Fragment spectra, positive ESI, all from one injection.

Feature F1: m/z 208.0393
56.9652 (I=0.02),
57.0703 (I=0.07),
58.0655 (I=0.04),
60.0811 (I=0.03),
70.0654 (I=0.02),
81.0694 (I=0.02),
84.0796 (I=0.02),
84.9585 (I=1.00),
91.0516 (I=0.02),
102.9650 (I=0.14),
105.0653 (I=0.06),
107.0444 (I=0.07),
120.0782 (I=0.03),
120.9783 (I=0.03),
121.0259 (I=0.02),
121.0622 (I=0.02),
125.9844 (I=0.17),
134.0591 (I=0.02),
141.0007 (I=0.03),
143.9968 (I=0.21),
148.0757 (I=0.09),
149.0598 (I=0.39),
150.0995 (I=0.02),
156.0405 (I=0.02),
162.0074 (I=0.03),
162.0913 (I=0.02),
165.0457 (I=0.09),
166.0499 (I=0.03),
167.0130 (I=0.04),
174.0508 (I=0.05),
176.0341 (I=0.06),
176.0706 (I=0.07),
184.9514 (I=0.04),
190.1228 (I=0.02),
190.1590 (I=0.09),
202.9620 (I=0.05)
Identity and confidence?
Likely inorganic or metal-containing ion. Estimated probability 0.80. Observed at 621 s.

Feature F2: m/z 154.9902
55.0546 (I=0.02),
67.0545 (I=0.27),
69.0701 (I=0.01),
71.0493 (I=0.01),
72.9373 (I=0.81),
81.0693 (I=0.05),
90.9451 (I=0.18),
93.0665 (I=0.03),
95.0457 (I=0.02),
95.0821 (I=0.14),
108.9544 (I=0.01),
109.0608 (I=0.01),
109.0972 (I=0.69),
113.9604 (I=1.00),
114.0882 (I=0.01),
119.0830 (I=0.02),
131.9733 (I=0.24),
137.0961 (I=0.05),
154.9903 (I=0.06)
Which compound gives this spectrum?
Probably not a sample metabolite as such: iron adduct ion, FeC4H7N2O+. Estimated probability 0.96. Observed at 621 s.

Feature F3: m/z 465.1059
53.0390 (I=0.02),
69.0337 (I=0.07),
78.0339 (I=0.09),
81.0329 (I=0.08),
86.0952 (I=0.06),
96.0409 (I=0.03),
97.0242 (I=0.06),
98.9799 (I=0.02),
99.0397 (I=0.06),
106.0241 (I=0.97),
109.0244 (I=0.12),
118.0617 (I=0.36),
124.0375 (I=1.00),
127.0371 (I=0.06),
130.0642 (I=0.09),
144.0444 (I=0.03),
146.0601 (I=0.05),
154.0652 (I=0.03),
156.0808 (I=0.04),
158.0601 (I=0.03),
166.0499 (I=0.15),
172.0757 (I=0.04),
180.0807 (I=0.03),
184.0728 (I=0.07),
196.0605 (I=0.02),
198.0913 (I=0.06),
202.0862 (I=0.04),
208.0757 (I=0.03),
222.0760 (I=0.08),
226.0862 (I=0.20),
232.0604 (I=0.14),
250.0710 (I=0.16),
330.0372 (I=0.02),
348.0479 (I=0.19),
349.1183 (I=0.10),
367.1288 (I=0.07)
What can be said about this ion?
Ion formula C20H22N2O9P+; adduct and structure open. Observed at 621 s.

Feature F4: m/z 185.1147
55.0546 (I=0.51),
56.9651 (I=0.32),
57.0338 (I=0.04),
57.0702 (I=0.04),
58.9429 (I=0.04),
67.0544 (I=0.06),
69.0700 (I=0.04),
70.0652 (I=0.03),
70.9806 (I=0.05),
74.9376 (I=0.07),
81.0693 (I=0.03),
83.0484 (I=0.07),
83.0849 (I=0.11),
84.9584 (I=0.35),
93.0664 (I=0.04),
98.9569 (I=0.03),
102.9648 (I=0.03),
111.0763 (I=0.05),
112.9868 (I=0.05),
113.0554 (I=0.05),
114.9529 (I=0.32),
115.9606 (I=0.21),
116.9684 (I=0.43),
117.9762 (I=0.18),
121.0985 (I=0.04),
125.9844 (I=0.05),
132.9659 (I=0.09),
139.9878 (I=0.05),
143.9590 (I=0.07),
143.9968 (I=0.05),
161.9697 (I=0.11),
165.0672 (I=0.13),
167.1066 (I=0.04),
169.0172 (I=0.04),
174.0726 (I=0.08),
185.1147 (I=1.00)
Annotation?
By mass alone: 83.0849 C6H11+, 83.0484 C5H7O+, 81.0693 C6H9+. Observed at 633 s.

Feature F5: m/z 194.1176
58.0654 (I=0.18) [C3H8N+ loss of C8H8O2],
59.0733 (I=0.01),
107.0444 (I=0.06),
120.0417 (I=0.01),
124.0487 (I=0.01),
135.0430 (I=0.73) [C8H7O2+ loss of C3H9N],
176.0705 (I=0.02),
194.1175 (I=1.00) [C11H16NO2+ precursor]
What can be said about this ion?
Tentatively (4-carboxyphenyl)methyl-trimethylazanium, C[N+](C)(C)Cc1ccc(C(=O)O)cc1 (C11H16NO2, [M]+). Estimated probability 0.58. Observed at 651 s.
Chance of each structure for C11H16NO2 [M]+: (4-carboxyphenyl)methyl-trimethylazanium, C[N+](C)(C)Cc1ccc(C(=O)O)cc1: 58%; (3-carboxyphenyl)methyl-trimethylazanium, C[N+](C)(C)Cc1cccc(C(=O)O)c1: 6%; something else: 36%

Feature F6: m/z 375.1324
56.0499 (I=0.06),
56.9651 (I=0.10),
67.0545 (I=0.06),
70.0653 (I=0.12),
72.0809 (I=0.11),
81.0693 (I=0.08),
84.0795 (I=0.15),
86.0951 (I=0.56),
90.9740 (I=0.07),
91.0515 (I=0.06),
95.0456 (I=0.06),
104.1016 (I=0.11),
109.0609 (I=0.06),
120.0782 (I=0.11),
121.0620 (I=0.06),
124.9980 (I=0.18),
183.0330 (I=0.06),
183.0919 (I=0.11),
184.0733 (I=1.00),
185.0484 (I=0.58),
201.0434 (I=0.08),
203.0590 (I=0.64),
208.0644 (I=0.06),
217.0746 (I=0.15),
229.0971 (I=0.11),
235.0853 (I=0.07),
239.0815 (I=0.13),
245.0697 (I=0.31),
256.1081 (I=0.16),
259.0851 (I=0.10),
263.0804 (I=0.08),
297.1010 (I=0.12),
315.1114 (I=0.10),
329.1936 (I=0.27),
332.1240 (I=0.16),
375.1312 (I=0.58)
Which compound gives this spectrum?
Neutral losses: HNCO to 332.1240. By mass alone: 81.0693 C6H9+, 72.0809 C4H10N+. Observed at 637 s.

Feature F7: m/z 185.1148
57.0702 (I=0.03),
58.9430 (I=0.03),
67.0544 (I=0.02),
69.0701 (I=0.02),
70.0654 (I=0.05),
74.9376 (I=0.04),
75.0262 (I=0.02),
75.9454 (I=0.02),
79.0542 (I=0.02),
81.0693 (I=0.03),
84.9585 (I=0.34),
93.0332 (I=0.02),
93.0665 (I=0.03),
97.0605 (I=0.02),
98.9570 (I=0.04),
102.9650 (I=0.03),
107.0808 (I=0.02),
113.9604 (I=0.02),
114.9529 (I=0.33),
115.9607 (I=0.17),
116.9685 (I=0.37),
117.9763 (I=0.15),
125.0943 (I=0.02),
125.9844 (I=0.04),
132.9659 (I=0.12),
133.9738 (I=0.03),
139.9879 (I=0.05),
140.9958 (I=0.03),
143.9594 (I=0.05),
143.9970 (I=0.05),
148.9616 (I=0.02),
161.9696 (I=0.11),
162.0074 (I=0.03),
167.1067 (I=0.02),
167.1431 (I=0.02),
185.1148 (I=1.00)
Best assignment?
By mass alone: 81.0693 C6H9+. Observed at 603 s.

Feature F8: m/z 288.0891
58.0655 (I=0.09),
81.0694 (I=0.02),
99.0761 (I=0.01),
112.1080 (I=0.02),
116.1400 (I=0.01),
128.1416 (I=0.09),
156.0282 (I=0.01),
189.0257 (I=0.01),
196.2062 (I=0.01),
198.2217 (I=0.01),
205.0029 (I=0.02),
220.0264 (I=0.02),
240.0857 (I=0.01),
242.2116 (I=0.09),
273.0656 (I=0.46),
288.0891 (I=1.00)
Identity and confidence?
Ion formula C11H15N5NaOS+; adduct and structure open. This ion alone may not settle the call. Observed at 622 s.

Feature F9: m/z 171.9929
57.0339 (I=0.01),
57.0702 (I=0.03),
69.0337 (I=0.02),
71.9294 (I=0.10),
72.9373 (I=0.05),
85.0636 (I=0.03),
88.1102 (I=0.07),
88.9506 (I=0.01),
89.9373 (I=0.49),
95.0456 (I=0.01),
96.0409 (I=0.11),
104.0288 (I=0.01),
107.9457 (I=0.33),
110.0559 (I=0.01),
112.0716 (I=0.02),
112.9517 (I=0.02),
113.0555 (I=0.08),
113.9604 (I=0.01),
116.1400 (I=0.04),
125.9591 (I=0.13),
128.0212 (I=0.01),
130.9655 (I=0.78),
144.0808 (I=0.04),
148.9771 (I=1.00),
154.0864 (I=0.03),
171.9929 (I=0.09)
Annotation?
Likely inorganic or metal-containing ion. Estimated probability 0.80. Observed at 621 s.

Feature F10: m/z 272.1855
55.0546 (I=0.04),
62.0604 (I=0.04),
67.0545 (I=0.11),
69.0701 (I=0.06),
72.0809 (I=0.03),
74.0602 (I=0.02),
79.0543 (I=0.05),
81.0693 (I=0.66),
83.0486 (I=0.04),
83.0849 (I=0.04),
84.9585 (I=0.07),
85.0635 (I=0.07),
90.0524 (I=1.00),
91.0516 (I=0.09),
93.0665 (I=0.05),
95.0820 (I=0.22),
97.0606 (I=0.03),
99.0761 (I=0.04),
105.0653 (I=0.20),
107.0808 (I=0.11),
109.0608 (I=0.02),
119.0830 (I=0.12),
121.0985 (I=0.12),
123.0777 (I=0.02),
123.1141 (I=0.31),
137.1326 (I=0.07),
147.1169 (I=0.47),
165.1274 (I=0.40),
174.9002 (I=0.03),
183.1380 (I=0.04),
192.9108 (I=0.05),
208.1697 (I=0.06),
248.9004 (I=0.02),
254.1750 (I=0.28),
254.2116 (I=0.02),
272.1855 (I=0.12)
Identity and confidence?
By mass alone: 107.0808 C3H11N2O2+, 81.0693 C6H9+, 79.0543 C6H7+. Observed at 636 s.

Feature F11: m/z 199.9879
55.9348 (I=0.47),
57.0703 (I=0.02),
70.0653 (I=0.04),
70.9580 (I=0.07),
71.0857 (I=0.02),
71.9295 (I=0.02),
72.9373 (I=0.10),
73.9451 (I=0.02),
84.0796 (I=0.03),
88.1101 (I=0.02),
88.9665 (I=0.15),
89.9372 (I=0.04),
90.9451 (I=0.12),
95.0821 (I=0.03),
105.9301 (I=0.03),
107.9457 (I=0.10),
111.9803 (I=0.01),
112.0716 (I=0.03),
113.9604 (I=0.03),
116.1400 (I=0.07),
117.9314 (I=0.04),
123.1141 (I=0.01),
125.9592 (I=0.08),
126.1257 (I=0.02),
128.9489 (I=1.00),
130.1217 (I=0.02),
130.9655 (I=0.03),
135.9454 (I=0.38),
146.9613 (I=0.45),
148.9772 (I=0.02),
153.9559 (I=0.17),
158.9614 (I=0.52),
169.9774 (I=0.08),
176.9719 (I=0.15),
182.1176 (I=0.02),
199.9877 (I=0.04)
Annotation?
Likely inorganic or metal-containing ion. Estimated probability 0.80. Observed at 628 s.

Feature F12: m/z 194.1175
58.0655 (I=0.17) [C3H8N+ loss of C8H8O2],
59.0733 (I=0.01),
81.0693 (I=0.01),
107.0445 (I=0.05),
124.0739 (I=0.01),
135.0431 (I=0.70) [C8H7O2+ loss of C3H9N],
194.1176 (I=1.00) [C11H16NO2+ precursor]
Best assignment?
Tentatively (4-carboxyphenyl)methyl-trimethylazanium, C[N+](C)(C)Cc1ccc(C(=O)O)cc1 (C11H16NO2, [M]+). Estimated probability 0.58. Observed at 607 s.
Chance of each structure for C11H16NO2 [M]+: (4-carboxyphenyl)methyl-trimethylazanium, C[N+](C)(C)Cc1ccc(C(=O)O)cc1: 58%; (3-carboxyphenyl)methyl-trimethylazanium, C[N+](C)(C)Cc1cccc(C(=O)O)c1: 6%; something else: 36%

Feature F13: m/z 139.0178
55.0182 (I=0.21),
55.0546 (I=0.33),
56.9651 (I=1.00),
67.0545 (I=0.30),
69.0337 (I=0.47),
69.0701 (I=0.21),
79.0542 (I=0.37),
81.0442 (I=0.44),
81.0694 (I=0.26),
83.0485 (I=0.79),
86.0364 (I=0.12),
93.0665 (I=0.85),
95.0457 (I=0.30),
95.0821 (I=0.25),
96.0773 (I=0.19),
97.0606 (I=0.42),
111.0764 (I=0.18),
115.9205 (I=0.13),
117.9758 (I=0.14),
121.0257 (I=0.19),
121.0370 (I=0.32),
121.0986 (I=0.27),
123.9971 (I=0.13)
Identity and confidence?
Not annotated. Observed at 617 s.

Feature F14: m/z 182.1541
55.0546 (I=0.05) [C4H7+ loss of C7H13NO],
57.0703 (I=0.03),
58.0655 (I=0.02),
67.0545 (I=0.11) [C5H7+ loss of C6H13NO],
69.0701 (I=0.07) [C5H9+ loss of C6H11NO],
70.0653 (I=0.02),
72.0809 (I=0.01),
79.0543 (I=0.03),
81.0693 (I=0.47) [C6H9+ loss of C5H11NO],
83.0485 (I=0.01),
83.0849 (I=0.05) [C6H11+ loss of C5H9NO],
84.0796 (I=0.02),
86.0588 (I=0.01),
91.0516 (I=0.03),
93.0665 (I=0.03),
95.0821 (I=0.07),
96.9677 (I=0.01),
100.0713 (I=0.05),
105.0653 (I=0.10),
107.0808 (I=0.05),
109.0609 (I=0.02),
112.0716 (I=0.02),
112.9627 (I=0.01),
114.0880 (I=0.02),
119.0830 (I=0.05),
121.0986 (I=0.10),
123.0778 (I=0.01),
123.1141 (I=1.00),
126.0896 (I=0.02),
137.1326 (I=0.04) [C10H17+ loss of CH3NO],
140.1434 (I=0.03),
147.1169 (I=0.33) [C11H15+ loss of H2O + NH3],
164.1436 (I=0.01),
165.1275 (I=0.26) [C11H17O+ loss of NH3],
182.1540 (I=0.56) [C11H20NO+ precursor]
Best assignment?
Ion formula C11H20NO+; adduct and structure open. This scan alone may not settle the call. Estimated probability 0.95. Observed at 602 s.

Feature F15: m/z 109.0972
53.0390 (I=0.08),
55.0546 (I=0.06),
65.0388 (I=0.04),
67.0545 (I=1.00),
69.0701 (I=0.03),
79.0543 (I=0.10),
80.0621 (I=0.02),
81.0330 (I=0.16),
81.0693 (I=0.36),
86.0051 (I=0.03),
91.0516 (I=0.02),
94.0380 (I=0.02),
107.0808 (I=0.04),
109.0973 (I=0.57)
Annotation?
No confident match or formula. Observed at 622 s.

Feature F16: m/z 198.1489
55.0546 (I=0.04) [C4H7+ loss of C7H13NO2],
59.0495 (I=0.02),
61.0287 (I=0.04),
67.0545 (I=0.09) [C5H7+ loss of C6H13NO2],
69.0337 (I=0.07) [C4H5O+ loss of C7H15NO],
69.0701 (I=0.11) [C5H9+ loss of C6H11NO2],
71.0493 (I=0.13) [C4H7O+ loss of C7H13NO],
79.0543 (I=0.12) [C6H7+ loss of C5H13NO2],
81.0693 (I=0.33) [C6H9+ loss of C5H11NO2],
83.0485 (I=0.03),
83.0849 (I=0.04) [C6H11+ loss of C5H9NO2],
85.0272 (I=0.04) [C4H5O2+ loss of C7H15N],
85.0636 (I=0.02),
91.0516 (I=0.05),
93.0665 (I=0.29),
95.0821 (I=0.65),
97.0606 (I=0.19),
97.0970 (I=0.05),
99.0397 (I=0.03),
105.0653 (I=0.26),
107.0808 (I=0.14),
109.0972 (I=0.03),
119.0830 (I=0.27),
121.0985 (I=0.78),
123.0778 (I=0.30),
126.9536 (I=0.02),
130.0769 (I=0.02),
135.1158 (I=0.25) [C10H15+ loss of CH5NO2],
137.1325 (I=0.08) [C10H17+ loss of CH3NO2],
139.1118 (I=0.33) [C9H15O+ loss of C2H5NO],
145.1012 (I=0.58) [C11H13+ loss of 2 H2O + NH3],
153.1275 (I=0.07) [C10H17O+ loss of CH3NO],
163.1117 (I=1.00) [C11H15O+ loss of H2O + NH3],
180.1383 (I=0.05) [C11H18NO+ loss of H2O],
181.1223 (I=0.69) [C11H17O2+ loss of NH3],
198.1489 (I=0.38) [C11H20NO2+ precursor]
What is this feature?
Tentative composition C11H20NO2+. Estimated probability 0.90. Observed at 604 s.

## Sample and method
Species: Caenorhabditis elegans
Instrument: Q Exactive HF
Genotype: cest-33 mutant
Material: worm body (endo-metabolome)
Method: positive ion mode
Study: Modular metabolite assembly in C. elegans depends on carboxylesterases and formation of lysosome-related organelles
